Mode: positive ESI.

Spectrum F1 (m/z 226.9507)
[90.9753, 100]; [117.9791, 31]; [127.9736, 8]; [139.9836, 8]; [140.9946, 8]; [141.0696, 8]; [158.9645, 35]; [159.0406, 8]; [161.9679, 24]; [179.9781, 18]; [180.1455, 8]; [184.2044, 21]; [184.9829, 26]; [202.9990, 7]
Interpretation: Reads as inorganic or metal-containing ion. Estimated probability 0.80. RT 13.4 min.

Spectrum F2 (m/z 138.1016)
[95.0609, 6] "C5H7N2+"; [97.0765, 8] "C5H9N2+"; [116.9732, 6]; [138.1016, 100] "C7H12N3+ precursor"
Interpretation: Ion formula probably C7H12N3+. Estimated probability 0.71. RT 13.5 min.

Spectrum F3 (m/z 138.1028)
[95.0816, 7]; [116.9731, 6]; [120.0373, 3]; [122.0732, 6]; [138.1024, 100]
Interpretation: C7H12N3+; most likely C7H11N3 as [M+H]+. No structure assigned. RT 13.5 min.

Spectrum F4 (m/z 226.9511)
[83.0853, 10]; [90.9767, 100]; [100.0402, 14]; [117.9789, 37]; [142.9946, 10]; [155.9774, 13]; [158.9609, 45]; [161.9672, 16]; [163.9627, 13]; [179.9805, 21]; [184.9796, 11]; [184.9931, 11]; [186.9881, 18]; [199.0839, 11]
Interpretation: Reads as inorganic or metal-containing ion. A better scan would help confirm this. Estimated probability 0.78. RT 13.5 min.

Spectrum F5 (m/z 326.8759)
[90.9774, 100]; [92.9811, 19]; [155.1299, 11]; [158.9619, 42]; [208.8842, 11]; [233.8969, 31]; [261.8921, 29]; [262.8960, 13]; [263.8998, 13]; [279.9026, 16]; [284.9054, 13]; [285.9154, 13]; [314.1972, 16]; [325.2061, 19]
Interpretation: Reads as inorganic or metal-containing ion. A better scan would help confirm this. Estimated probability 0.75. RT 13.5 min.

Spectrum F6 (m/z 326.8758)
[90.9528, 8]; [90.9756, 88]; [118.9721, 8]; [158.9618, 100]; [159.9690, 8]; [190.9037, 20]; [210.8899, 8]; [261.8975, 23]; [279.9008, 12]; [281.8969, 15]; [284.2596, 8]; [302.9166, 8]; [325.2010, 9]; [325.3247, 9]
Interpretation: Reads as inorganic or metal-containing ion. A better scan would help confirm this. Estimated probability 0.78. RT 13.5 min.

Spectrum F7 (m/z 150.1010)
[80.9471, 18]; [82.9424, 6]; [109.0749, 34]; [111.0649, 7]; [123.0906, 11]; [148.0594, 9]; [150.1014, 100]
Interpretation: Losses from the precursor: HCN to 123.0906. No formula scored well. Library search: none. RT 13.6 min.

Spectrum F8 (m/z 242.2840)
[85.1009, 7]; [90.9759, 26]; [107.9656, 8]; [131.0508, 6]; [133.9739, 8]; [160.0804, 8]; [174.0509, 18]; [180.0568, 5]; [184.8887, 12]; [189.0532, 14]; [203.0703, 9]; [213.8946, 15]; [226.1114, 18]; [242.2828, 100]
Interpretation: Ion formula probably C16H36N+. RT 13.6 min.

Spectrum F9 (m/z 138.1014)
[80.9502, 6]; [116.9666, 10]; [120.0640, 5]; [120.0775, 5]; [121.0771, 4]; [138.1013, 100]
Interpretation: Ion formula C7H12N3+; adduct and structure open. A better scan would help confirm this. RT 13.6 min.

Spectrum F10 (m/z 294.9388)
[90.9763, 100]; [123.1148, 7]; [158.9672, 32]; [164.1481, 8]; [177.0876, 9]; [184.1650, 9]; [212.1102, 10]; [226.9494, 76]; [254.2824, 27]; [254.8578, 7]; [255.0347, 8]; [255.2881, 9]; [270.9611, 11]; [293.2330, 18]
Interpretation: Reads as inorganic or metal-containing ion. Estimated probability 0.80. RT 13.6 min.

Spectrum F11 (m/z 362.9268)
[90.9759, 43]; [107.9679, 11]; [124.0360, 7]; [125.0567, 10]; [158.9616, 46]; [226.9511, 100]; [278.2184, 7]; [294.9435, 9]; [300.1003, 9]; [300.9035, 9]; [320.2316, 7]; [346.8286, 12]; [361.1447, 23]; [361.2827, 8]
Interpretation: Reads as inorganic or metal-containing ion. Estimated probability 0.80. RT 13.6 min.

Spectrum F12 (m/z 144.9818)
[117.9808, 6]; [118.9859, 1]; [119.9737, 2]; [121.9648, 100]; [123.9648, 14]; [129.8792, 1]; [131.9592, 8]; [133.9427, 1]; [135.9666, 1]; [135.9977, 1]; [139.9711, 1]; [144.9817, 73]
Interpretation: Reads as inorganic or metal-containing ion. Estimated probability 0.80. RT 13.7 min.

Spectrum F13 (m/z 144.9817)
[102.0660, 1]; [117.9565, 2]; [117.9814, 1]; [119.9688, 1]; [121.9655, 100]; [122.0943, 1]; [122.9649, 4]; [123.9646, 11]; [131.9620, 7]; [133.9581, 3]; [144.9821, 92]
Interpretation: Reads as inorganic or metal-containing ion. Estimated probability 0.80. RT 13.7 min.

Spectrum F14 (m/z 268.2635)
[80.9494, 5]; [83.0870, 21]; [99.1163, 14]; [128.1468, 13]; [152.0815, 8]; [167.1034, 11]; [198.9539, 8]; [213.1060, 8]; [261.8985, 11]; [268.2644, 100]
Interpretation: Ion formula probably C17H34NO+. RT 13.7 min.

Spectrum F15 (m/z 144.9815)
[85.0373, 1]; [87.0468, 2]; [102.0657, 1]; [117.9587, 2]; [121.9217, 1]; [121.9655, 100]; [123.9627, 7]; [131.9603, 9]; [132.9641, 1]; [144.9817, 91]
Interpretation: Reads as inorganic or metal-containing ion. Estimated probability 0.80. RT 13.7 min.

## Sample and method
Species: Citrus sinensis
Acquired on: maXis 4G
Preparation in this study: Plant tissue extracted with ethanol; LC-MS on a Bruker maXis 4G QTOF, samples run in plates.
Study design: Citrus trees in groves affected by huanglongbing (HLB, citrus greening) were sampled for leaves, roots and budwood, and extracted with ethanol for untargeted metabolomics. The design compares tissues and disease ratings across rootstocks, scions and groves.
Sample metadata: strain: Parson Brown; hlb disease rating: 3.5; genotype: rootstock: Sour Orange; health: Sick; material: Budwood
Title: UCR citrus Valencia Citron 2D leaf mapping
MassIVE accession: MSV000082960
